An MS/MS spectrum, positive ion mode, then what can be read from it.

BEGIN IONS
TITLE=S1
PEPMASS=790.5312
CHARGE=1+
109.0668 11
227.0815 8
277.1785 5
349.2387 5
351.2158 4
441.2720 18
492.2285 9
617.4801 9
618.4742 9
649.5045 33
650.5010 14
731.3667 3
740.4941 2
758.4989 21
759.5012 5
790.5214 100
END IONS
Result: Precursor loses CH4O to 758.4989, C2H8NO4P to 649.5045. tR 297 s.

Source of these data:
Instrument: 6560 Q-TOF LC/MS
Study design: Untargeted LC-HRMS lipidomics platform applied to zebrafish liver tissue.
Run type: pooled QC
Study: Lipidomics of zebrafish liver tissues
Tags: lipidomics
